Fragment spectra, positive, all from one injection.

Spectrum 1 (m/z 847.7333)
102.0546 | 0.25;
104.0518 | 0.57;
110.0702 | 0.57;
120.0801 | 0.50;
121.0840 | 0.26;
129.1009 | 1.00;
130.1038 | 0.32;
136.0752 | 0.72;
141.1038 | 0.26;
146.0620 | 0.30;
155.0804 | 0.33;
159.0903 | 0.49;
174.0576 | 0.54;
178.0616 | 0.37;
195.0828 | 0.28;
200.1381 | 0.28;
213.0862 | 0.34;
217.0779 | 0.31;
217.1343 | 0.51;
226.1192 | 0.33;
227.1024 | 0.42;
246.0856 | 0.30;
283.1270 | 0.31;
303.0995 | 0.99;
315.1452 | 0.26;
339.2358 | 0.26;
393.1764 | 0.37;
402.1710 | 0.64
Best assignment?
Fragments with one fitting formula: 102.0546 C4H8NO2+. RT 6.3 min.

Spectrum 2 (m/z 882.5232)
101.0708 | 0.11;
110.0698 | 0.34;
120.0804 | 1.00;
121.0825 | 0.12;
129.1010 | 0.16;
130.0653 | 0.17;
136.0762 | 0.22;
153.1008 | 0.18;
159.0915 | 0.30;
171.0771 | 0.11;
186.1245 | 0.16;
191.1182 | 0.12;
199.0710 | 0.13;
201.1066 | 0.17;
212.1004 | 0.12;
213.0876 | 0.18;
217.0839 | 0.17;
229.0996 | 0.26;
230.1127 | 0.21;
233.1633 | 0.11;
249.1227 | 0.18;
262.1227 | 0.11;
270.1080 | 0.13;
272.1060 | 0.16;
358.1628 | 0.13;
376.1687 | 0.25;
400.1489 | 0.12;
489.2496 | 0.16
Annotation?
Fragments with one fitting formula: 136.0762 C8H10NO+, 130.0653 C9H8N+, 120.0804 C8H10N+, 101.0708 C4H9N2O+. Often a marker: 136.0762 (tyrosine immonium), 130.0653 (indole methylene), 120.0804 (phenylalanine immonium); isomers are possible. RT 6.4 min.

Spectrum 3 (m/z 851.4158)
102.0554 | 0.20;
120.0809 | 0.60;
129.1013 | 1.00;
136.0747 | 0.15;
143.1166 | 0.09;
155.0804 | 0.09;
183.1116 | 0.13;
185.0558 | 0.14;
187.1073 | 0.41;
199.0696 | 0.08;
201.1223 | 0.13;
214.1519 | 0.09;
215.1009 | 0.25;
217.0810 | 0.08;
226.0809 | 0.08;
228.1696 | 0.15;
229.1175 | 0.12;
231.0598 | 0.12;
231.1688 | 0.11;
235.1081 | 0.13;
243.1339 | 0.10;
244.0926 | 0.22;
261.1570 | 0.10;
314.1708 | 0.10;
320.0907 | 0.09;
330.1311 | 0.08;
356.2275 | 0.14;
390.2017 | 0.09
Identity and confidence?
Fragments with one fitting formula: 120.0809 C8H10N+, 102.0554 C4H8NO2+. Often a marker: 120.0809 (phenylalanine immonium); isomers are possible. RT 6.4 min.

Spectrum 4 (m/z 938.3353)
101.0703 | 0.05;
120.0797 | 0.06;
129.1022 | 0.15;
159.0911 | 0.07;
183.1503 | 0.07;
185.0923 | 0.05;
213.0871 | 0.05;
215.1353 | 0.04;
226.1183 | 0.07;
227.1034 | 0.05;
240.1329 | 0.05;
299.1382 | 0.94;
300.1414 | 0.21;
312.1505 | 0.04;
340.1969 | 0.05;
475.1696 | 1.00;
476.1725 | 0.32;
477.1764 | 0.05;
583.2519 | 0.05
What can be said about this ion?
Tentatively Bilirubin diglucuronide, C=CC1=C(C)C(=Cc2[nH]c(Cc3[nH]c(C=C4NC(=O)C(C)=C4C=C)c(C)c3CCC(=O)OC3OC(C(=O)O)C(O)C(O)C3O)c(CCC(=O)OC3OC(C(=O)O)C(O)C(O)C3O)c2C)NC1=O or a related isomer (C45H52N4O18, [M+H]+). The selected precursor is its M+1 isotope peak. Estimated probability 0.51. RT 6.4 min.

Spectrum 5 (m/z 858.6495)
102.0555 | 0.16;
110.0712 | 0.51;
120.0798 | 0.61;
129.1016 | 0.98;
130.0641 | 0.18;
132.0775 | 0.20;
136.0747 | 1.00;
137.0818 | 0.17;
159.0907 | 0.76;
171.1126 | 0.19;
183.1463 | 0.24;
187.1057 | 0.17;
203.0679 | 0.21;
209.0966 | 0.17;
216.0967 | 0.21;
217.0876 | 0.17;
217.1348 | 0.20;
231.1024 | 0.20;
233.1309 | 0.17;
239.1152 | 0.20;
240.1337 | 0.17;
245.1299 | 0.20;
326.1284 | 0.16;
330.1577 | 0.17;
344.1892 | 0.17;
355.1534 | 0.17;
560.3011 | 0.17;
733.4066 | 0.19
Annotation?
Fragments with one fitting formula: 102.0555 C4H8NO2+. RT 6.5 min.

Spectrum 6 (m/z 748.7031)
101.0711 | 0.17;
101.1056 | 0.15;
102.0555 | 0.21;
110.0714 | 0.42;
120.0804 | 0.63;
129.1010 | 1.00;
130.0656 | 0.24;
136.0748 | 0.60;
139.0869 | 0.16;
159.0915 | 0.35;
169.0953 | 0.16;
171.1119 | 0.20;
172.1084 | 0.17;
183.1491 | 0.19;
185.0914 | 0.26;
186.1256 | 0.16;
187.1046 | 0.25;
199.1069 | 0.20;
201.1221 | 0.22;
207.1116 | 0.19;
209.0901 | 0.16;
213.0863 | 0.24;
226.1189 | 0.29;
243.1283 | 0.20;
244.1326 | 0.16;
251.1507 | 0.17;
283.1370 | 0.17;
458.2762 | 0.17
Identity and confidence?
Fragments with one fitting formula: 130.0656 C9H8N+, 120.0804 C8H10N+, 102.0555 C4H8NO2+, 101.0711 C4H9N2O+. Often a marker: 130.0656 (indole methylene), 120.0804 (phenylalanine immonium); isomers are possible. RT 6.5 min.

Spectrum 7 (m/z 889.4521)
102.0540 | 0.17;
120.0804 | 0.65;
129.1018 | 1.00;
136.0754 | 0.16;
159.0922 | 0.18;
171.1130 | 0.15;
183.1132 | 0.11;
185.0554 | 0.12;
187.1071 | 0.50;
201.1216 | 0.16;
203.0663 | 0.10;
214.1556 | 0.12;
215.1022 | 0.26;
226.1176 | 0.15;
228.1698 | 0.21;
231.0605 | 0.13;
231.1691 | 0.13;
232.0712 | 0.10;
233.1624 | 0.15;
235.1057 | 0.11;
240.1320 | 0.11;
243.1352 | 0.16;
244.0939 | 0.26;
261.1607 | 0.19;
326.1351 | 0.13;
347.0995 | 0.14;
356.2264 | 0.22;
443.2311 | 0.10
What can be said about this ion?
Fragments with one fitting formula: 120.0804 C8H10N+, 102.0540 C4H8NO2+. Often a marker: 120.0804 (phenylalanine immonium); isomers are possible. RT 6.5 min.

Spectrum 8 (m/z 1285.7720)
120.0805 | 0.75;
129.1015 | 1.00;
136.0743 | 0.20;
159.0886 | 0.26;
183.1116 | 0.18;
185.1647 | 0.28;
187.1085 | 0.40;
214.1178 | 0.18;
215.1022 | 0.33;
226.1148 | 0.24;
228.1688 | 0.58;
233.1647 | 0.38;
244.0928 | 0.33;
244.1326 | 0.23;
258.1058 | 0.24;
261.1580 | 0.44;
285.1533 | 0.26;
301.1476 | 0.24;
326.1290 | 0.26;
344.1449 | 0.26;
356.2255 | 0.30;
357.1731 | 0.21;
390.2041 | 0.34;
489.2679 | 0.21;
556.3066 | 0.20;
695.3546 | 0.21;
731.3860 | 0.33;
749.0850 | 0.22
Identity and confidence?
Fragments with one fitting formula: 120.0805 C8H10N+. Often a marker: 120.0805 (phenylalanine immonium); isomers are possible. RT 6.5 min.

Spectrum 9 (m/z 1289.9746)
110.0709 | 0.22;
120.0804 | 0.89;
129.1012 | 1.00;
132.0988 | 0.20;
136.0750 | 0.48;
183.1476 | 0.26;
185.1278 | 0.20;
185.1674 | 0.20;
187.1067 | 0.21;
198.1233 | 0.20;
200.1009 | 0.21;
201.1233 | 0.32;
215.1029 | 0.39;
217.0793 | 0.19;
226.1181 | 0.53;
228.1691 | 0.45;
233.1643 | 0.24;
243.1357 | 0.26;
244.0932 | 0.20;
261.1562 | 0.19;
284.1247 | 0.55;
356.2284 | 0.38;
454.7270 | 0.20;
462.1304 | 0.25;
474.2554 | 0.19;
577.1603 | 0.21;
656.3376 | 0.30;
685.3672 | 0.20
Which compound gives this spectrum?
Fragments with one fitting formula: 120.0804 C8H10N+. Often a marker: 120.0804 (phenylalanine immonium); isomers are possible. RT 6.6 min.

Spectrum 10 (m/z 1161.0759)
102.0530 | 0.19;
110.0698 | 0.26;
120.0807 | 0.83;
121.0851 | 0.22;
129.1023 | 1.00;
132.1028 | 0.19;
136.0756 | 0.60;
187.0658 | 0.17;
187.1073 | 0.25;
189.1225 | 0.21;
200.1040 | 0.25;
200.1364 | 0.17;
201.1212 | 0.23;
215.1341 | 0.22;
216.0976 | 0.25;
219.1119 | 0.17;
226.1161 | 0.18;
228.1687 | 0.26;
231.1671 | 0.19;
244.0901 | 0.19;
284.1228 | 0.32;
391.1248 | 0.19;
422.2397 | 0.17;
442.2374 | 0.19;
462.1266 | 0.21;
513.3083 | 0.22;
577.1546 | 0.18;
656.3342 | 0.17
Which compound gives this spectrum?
Fragments with one fitting formula: 132.1028 C6H14NO2+, 120.0807 C8H10N+. Often a marker: 120.0807 (phenylalanine immonium); isomers are possible. RT 6.6 min.

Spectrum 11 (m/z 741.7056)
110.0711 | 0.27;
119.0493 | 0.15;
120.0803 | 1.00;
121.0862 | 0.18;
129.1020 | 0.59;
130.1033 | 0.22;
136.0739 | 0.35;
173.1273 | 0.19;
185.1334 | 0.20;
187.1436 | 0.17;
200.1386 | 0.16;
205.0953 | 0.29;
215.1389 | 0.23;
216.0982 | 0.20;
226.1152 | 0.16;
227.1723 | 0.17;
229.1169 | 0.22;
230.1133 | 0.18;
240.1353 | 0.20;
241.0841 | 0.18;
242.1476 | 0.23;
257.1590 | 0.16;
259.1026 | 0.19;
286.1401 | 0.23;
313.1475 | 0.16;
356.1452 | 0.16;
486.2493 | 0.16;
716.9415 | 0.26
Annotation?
Fragments with one fitting formula: 120.0803 C8H10N+. Often a marker: 120.0803 (phenylalanine immonium); isomers are possible. Tentative formulas, best first: C45H93N2O5+, score 0.28. RT 6.6 min.

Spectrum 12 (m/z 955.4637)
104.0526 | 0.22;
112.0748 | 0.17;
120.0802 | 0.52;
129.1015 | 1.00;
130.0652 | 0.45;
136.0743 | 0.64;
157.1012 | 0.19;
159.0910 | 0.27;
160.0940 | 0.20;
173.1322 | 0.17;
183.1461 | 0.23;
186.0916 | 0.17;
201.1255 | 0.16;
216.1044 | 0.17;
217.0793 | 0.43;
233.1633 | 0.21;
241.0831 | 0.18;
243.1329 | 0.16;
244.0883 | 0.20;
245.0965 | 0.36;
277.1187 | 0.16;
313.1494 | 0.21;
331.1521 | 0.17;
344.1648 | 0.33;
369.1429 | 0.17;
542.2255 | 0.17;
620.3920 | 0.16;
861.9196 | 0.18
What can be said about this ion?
Fragments with one fitting formula: 173.1322 C13H17+, 157.1012 C12H13+, 130.0652 C9H8N+, 120.0802 C8H10N+. Often a marker: 130.0652 (indole methylene), 120.0802 (phenylalanine immonium); isomers are possible. RT 6.6 min.

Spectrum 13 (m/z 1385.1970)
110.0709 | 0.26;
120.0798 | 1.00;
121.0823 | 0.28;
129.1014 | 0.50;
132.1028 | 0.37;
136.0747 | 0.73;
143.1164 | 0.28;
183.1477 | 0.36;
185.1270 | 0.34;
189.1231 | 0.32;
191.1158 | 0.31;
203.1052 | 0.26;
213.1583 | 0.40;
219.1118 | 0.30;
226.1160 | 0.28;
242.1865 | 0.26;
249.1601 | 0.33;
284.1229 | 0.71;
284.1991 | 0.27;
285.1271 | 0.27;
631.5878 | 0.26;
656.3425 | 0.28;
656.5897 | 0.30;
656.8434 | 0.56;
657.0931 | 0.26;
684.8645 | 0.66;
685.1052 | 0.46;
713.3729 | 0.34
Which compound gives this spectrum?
Fragments with one fitting formula: 132.1028 C6H14NO2+. RT 6.6 min.

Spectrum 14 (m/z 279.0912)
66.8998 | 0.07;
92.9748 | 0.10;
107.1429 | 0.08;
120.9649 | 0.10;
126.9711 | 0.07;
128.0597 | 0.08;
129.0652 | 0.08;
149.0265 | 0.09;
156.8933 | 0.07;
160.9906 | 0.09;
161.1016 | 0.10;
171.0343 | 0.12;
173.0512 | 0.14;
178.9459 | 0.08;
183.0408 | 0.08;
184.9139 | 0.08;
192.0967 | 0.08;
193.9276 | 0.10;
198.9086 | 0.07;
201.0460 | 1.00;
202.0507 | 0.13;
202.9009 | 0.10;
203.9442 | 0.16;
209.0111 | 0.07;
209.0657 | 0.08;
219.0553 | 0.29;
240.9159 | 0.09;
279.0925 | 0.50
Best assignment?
Tentatively Triphenylphosphine oxide, O=P(c1ccccc1)(c1ccccc1)c1ccccc1 (C18H15OP, [M+H]+). Estimated probability 0.58. RT 6.6 min.
Structure candidates for C18H15OP [M+H]+, most likely first: Triphenylphosphine oxide, O=P(c1ccccc1)(c1ccccc1)c1ccccc1 0.58; something else 0.42
Assigned peaks: 279.0925 C18H16OP+ precursor; 201.0460 C12H10OP+ loss of C6H6

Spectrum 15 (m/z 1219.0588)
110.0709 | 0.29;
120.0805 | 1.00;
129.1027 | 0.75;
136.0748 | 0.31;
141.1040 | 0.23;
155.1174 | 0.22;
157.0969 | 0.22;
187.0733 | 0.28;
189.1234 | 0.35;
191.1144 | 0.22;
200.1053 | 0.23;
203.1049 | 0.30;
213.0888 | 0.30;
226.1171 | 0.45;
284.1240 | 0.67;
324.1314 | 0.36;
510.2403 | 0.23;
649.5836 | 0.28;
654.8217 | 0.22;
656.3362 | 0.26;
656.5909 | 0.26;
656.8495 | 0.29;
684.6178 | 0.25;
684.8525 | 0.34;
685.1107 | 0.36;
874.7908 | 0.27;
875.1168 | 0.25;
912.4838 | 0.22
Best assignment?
Fragments with one fitting formula: 129.1027 C6H13N2O+, 120.0805 C8H10N+. Often a marker: 120.0805 (phenylalanine immonium); isomers are possible. RT 6.7 min.

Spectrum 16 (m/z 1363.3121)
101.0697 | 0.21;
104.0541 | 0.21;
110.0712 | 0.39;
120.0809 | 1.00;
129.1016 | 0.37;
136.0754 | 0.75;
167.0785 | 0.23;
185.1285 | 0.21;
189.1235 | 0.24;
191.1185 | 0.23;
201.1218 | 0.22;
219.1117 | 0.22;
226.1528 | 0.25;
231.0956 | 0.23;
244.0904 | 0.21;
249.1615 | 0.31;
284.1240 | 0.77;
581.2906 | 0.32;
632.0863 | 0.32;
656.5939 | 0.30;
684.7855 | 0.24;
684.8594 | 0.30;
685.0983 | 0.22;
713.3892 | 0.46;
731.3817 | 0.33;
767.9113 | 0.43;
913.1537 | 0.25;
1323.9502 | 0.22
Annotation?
Fragments with one fitting formula: 120.0809 C8H10N+, 101.0697 C4H9N2O+. Often a marker: 120.0809 (phenylalanine immonium); isomers are possible. RT 6.7 min.

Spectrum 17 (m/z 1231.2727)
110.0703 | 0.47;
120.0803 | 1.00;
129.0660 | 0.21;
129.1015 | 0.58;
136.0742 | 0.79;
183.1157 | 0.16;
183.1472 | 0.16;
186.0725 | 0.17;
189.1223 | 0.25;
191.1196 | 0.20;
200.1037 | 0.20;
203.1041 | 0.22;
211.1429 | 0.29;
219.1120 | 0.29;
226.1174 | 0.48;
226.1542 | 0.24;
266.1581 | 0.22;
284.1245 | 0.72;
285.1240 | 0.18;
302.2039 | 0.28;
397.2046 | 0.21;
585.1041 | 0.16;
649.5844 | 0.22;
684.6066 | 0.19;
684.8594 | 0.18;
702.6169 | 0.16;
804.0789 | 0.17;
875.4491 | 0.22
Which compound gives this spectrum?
Fragments with one fitting formula: 120.0803 C8H10N+. Often a marker: 120.0803 (phenylalanine immonium); isomers are possible. RT 6.7 min.

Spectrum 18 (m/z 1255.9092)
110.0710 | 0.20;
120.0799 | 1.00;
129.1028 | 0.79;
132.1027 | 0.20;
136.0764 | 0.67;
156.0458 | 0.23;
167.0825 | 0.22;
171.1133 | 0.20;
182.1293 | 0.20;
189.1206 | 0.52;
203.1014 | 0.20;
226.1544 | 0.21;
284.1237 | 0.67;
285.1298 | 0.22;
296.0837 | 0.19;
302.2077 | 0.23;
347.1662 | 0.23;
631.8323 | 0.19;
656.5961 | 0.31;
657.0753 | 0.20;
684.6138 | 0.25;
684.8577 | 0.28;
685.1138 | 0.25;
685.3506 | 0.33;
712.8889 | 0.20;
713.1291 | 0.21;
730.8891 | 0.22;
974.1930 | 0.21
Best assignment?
Fragments with one fitting formula: 136.0764 C8H10NO+, 132.1027 C6H14NO2+, 129.1028 C6H13N2O+. Often a marker: 136.0764 (tyrosine immonium); isomers are possible. RT 6.7 min.

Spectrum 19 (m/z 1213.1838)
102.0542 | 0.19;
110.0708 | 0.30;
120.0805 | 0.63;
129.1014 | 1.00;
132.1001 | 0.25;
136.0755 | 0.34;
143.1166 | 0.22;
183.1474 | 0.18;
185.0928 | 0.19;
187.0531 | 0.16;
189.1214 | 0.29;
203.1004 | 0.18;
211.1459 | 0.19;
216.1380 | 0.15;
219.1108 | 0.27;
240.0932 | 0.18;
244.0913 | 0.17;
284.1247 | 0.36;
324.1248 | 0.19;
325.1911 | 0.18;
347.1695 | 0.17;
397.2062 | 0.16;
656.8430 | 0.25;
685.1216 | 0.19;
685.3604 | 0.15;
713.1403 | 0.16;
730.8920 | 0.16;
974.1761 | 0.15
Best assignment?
Fragments with one fitting formula: 120.0805 C8H10N+, 102.0542 C4H8NO2+. Often a marker: 120.0805 (phenylalanine immonium); isomers are possible. RT 6.7 min.

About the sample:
Organism or sample type: Homo sapiens
Acquired on: maXis
Preparation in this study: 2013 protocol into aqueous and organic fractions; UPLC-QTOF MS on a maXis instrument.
Method: aqueous extract, maXis
Material: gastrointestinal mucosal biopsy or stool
Project: Human dataset
